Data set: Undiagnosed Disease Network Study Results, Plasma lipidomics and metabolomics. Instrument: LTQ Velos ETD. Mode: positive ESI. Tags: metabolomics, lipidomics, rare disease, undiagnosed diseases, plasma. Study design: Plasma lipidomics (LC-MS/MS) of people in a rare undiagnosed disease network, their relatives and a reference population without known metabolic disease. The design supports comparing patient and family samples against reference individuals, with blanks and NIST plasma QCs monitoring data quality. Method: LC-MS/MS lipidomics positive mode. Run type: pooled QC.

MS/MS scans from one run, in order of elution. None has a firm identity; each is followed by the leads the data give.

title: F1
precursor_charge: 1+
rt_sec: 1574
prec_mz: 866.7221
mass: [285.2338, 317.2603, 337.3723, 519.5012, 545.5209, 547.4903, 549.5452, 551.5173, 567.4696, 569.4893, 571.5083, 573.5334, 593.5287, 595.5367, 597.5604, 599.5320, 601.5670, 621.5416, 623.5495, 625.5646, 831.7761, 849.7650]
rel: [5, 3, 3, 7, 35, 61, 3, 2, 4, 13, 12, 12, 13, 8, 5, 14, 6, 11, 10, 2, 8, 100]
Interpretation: Tentative composition C55H96NO6+. A better scan would help confirm this.

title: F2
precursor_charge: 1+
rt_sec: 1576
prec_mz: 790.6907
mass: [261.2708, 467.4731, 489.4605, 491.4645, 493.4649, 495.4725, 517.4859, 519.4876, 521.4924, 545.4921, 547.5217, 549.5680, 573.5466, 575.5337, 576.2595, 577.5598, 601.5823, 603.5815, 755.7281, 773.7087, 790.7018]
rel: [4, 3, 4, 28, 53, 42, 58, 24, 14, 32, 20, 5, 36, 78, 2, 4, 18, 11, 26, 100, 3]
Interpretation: The ion is C49H92NO6+. A better scan would help confirm this.

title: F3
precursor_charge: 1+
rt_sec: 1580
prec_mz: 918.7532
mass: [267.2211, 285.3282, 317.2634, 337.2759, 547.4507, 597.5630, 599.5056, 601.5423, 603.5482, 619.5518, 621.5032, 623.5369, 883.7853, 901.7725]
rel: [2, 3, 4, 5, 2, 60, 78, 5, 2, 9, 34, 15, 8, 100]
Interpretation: The ion is C59H100NO6+.

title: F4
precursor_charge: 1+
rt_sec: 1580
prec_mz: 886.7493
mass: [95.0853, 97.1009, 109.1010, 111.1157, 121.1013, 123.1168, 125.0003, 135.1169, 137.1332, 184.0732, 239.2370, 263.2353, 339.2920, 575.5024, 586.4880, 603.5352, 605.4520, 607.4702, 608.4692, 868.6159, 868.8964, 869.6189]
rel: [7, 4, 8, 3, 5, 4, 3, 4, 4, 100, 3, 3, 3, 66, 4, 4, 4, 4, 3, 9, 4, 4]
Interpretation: Fragments with one fitting formula: 109.1010 C8H13+, 95.0853 C7H11+. No confident formula. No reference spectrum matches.

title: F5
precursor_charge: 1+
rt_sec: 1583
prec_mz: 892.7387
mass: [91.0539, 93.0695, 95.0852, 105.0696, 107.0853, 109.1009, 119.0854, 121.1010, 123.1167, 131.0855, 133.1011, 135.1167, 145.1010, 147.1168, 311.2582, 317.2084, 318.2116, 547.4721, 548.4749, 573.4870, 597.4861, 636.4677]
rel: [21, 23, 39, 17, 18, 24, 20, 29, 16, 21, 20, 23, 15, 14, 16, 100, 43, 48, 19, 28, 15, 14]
annotation: ["C7H7+", "C7H9+", "C7H11+", "C8H9+", "C8H11+", "C8H13+", "C9H11+", "C9H13+", "C9H15+", "C10H11+", "C10H13+", "C10H15+", "C11H13+", "C11H15+", "C19H35O3+", null, null, "C35H63O4+", null, "C37H65O4+", "C39H65O4+", null]
Interpretation: The ion is C57H98NO6+. Class: Glycerolipids.

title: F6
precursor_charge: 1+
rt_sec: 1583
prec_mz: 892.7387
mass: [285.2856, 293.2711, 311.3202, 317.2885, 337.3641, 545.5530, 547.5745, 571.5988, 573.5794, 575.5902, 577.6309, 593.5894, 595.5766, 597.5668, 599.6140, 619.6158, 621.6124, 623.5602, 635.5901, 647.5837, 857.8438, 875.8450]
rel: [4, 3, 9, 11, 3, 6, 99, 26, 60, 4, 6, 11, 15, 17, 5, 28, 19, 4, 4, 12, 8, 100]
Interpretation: Tentative composition C57H98NO6+.

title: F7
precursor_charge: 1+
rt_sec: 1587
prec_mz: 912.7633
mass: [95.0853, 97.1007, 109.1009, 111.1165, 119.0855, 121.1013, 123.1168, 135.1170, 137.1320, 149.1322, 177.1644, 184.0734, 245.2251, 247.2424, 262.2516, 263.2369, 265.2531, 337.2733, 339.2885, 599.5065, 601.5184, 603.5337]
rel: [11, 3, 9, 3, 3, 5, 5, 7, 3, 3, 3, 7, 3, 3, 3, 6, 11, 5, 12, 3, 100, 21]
annotation: ["C7H11+", null, "C8H13+", null, null, "C9H13+", "C9H15+", "C10H15+", null, null, null, null, null, null, null, "C18H31O+", "C18H33O+", "C21H37O3+", "C21H39O3+", null, "C39H69O4+", "C39H71O4+"]
Interpretation: Tentative composition C57H102NO7+.

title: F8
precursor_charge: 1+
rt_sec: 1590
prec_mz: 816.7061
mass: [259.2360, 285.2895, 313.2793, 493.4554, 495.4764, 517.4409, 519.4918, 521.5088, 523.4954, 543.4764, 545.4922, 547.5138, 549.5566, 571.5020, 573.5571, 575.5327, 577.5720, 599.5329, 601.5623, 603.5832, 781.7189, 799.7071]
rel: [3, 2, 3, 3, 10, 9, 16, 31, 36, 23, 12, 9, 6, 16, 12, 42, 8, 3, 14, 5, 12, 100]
annotation: [null, null, null, null, "C32H63O3+", null, null, "C38H65+", null, "C36H63O3+", "C36H65O3+", null, null, null, null, null, "C42H73+", null, null, null, null, "C51H93NO5+•"]
Interpretation: Tentative composition C51H94NO6+. Class: Glycerolipids.

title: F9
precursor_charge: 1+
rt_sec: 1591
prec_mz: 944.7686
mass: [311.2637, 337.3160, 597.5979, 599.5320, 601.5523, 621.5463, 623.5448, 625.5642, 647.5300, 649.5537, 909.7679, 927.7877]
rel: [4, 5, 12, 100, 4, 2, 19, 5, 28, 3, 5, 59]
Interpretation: Tentative composition C61H102NO6+.

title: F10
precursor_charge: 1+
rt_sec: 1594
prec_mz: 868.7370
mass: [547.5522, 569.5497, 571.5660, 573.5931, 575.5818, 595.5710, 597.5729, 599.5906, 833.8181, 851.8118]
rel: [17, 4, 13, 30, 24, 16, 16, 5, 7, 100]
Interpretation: Tentative composition C55H98NO6+.

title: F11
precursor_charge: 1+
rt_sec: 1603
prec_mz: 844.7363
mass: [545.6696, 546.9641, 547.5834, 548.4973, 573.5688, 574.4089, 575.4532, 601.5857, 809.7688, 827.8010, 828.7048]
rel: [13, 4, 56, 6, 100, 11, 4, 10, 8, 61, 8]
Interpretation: Tentative composition C53H98NO6+. A better scan would help confirm this.

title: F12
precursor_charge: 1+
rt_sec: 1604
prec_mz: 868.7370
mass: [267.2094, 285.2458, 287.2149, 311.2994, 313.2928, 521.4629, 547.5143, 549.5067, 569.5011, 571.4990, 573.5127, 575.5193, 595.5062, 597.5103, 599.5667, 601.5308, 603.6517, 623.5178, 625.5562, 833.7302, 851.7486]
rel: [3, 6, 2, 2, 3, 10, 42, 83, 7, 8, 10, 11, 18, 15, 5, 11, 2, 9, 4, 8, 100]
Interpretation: Tentative composition C55H98NO6+.

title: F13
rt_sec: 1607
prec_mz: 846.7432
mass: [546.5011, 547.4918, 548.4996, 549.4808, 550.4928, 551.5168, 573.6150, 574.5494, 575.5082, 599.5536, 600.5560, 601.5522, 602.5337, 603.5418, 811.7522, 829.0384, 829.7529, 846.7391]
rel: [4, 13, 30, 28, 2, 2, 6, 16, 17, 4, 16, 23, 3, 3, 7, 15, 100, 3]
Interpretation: Tentative composition C53H98NO6+. The selected precursor is its M+2 isotope peak.

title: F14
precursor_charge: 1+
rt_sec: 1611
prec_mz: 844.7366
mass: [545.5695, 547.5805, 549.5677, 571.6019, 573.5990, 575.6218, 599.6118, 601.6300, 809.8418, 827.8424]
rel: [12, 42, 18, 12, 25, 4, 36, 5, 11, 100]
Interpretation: Tentative composition C53H98NO6+.

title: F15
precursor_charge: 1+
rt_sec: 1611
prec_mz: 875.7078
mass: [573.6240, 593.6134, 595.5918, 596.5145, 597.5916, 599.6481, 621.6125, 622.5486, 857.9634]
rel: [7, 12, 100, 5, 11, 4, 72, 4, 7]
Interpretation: The ion is C55H96NaO6+. A better scan would help confirm this.

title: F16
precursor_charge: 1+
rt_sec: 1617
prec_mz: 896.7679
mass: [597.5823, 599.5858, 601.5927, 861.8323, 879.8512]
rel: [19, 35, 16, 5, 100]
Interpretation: The ion is C57H102NO6+. A better scan would help confirm this. Much of the strong signal is not assigned to this ion.

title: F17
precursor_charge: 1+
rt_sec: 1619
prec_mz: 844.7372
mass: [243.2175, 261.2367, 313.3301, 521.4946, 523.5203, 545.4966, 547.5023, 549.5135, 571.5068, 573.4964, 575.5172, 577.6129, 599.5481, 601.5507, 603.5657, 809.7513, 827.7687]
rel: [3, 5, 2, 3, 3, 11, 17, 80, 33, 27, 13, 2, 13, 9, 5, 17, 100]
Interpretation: Tentative composition C53H98NO6+.

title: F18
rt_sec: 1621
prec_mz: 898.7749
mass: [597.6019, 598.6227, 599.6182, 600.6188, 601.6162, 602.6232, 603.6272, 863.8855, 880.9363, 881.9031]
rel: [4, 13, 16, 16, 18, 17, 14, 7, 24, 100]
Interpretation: The ion is C57H102NO6+. The selected precursor is its M+2 isotope peak.

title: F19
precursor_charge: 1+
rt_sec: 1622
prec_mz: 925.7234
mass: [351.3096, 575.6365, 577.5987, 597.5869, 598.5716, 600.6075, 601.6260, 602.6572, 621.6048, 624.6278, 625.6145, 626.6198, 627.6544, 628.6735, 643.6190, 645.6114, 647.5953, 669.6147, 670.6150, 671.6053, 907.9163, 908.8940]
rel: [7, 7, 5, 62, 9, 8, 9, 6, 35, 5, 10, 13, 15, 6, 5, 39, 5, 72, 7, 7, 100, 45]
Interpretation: The ion is C59H98NaO6+. A better scan would help confirm this.

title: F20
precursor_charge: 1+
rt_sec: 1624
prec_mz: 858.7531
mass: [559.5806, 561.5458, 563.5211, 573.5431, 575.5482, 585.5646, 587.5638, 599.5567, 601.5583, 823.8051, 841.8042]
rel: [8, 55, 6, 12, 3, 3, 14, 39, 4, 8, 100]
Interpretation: Tentative composition C54H100NO6+. A better scan would help confirm this.

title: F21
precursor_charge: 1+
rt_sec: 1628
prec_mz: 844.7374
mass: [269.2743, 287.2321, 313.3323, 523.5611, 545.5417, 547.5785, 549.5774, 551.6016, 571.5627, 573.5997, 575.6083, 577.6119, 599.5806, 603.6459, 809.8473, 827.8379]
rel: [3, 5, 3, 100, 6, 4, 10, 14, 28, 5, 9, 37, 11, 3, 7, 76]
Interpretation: Tentative composition C53H98NO6+.

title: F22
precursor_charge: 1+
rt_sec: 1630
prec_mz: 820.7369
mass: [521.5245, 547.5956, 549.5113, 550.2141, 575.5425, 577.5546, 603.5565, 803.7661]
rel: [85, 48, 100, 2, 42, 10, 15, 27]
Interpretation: The ion is C51H98NO6+. A better scan would help confirm this.
